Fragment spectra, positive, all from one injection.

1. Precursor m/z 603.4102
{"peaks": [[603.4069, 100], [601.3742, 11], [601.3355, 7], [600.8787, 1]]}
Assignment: Composition C32H59O10+; not identified further. Another ion of the same compound would help confirm this. Retention 9.0 min.

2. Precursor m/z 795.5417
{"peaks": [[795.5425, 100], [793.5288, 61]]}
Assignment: Best ion formula, uncertain: C39H80NaO14+. Another ion of the same compound would help confirm this. Retention 9.0 min.

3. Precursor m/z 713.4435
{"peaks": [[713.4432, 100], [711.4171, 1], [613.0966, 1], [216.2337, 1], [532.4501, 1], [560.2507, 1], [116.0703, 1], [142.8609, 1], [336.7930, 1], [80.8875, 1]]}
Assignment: Composition C36H66NaO12+; not identified further. A better scan would help confirm this. Retention 9.0 min.

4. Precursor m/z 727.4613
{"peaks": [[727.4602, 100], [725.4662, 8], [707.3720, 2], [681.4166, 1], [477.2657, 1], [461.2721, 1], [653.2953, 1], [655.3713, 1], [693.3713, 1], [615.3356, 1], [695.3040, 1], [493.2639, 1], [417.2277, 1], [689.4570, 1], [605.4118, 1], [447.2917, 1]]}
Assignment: Best ion formula, uncertain: C37H68NaO12+. Another ion of the same compound would help confirm this. Retention 9.1 min.

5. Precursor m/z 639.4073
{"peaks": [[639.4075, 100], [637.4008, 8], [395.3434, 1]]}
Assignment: Composition C33H60NaO10+; not identified further. A better scan would help confirm this. Retention 9.1 min.

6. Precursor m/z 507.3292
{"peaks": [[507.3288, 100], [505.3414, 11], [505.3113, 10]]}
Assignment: Best ion formula, uncertain: C27H48NaO7+. A better scan would help confirm this. Retention 9.3 min.

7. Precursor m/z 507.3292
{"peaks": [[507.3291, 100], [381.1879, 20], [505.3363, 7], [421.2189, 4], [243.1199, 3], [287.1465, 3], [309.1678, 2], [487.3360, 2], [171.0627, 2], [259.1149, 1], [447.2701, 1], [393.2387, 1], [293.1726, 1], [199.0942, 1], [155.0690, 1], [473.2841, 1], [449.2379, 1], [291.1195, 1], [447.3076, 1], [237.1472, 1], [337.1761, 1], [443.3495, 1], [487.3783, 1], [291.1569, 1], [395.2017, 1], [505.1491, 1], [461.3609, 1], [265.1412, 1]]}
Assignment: Fragment formulas: 421.2189 C21H34NaO7+, 381.1879 C18H30NaO7+, 287.1465 C12H24NaO6+, 259.1149 C10H20NaO6+, 243.1199 C10H20NaO5+, 171.0627 C6H12NaO4+. Ion C27H48NaO7+, likely [M+Na]+ of C27H48O7; structure open. (p = 0.77). Retention 9.3 min.
Structure candidates for C27H48O7 [M+Na]+, most likely first: CCCCCCC(C)(C)c1ccc(OCCOCCOCCOCCOCCOCCO)cc1: 0.19 | CCC(C)(CC(C)(C)C)c1ccc(OCCOCCOCCOCCOCCOCCO)cc1 (in silico): 0.04 | CCCCCC(C)(CC)c1ccc(OCCOCCOCCOCCOCCOCCO)cc1: 0.03 | CCC(C)(C)CC(C)(C)c1ccc(OCCOCCOCCOCCOCCOCCO)cc1 (in silico): 0.03 | something else: 0.71

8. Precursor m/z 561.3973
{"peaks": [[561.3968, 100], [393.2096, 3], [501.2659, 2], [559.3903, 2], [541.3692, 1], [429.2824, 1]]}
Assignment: Fragments: 429.2824 C21H42NaO7+, 393.2096 C16H34NaO9+. [M+Na]+ of C28H58O9; probably Octaethylene glycol monododecyl ether, CCCCCCCCCCCCOCCOCCOCCOCCOCCOCCOCCOCCO or a near isomer. Retention 9.3 min.

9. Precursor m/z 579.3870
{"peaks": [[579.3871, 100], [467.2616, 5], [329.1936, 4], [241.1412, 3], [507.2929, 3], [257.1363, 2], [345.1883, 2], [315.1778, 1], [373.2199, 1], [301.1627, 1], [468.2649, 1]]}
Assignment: Fragment formulas: 507.2929 C26H44NaO8+, 467.2616 C23H40NaO8+, 257.1363 C11H22NaO5+, 241.1412 C11H22NaO4+. Best ion formula, uncertain: C31H56NaO8+. (p = 0.77). Retention 9.4 min.
Structure candidates for C31H56O8 [M+Na]+, most likely first: CCCCCCCCc1ccc(OCCOCCOCCOCCOCCOCCOCCOC(C)C)cc1: 0.20 | something else: 0.80

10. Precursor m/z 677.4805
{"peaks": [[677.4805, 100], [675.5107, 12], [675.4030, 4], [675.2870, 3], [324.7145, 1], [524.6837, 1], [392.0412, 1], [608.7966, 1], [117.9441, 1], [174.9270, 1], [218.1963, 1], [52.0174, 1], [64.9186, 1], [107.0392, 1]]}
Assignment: Best ion formula, uncertain: C34H70NaO11+. Another ion of the same compound would help confirm this. Retention 9.5 min.

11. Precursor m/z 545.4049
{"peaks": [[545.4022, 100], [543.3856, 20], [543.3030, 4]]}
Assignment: Best ion formula, uncertain: C30H57O8+. A better scan would help confirm this. Retention 9.7 min.

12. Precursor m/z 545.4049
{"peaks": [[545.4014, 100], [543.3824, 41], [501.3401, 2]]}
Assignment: Best ion formula, uncertain: C30H57O8+. Retention 9.7 min.

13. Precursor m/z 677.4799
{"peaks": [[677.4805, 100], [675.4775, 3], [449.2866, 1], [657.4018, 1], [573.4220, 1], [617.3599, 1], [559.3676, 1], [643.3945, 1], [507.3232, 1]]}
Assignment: Best ion formula, uncertain: C34H70NaO11+. Another ion of the same compound would help confirm this. Retention 9.8 min.

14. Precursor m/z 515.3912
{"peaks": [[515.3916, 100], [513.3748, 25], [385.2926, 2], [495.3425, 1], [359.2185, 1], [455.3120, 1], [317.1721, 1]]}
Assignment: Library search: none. Candidate ion formulas, none certain: C33H55O2S+, score 0.40. Retention 9.9 min.

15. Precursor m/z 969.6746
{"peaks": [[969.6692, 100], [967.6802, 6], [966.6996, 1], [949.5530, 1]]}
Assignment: Best ion formula, uncertain: C48H98NaO17+. Another ion of the same compound would help confirm this. Retention 10.2 min.

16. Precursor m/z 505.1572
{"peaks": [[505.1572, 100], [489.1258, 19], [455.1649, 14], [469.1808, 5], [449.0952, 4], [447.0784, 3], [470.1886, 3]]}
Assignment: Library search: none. No confident formula. Losses from the precursor: HCl to 469.1808, C4H8 to 449.0952. Retention 10.2 min.

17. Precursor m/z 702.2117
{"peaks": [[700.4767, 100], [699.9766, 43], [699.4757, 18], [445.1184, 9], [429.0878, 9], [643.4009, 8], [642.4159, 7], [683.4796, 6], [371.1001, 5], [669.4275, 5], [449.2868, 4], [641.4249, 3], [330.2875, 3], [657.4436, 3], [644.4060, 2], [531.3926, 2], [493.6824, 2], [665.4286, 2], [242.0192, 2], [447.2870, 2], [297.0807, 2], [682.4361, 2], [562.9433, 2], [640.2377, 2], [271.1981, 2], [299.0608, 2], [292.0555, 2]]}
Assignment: Likely siloxane background ion. A better scan would help confirm this. (p = 0.93). Retention 10.5 min.

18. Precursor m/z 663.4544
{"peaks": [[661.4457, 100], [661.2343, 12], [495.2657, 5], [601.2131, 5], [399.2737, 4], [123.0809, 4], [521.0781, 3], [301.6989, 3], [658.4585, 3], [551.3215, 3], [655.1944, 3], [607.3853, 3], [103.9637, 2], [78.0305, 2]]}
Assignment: Composition C42H64O4P+; not identified further. A better scan would help confirm this. Retention 10.5 min.

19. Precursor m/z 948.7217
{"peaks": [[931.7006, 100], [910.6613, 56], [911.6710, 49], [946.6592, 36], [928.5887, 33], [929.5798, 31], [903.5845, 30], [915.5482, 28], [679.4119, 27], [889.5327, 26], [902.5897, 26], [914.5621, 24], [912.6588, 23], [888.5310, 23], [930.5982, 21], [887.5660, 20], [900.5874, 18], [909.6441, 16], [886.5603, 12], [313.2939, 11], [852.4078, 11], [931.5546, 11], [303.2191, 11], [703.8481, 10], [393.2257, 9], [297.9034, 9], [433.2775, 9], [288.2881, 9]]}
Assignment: Best ion formula, uncertain: C48H102NO16+. A better scan would help confirm this. Some main peaks are unassigned, so the spectrum may be mixed. Retention 10.7 min.

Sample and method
Mass spectrometer: LTQ Orbitrap Elite
Run type: blank
Method: HCD 25 fragmentation
Project: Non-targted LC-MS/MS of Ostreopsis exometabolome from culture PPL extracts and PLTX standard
Tags: Ostreopsis, DOM, exometabolome
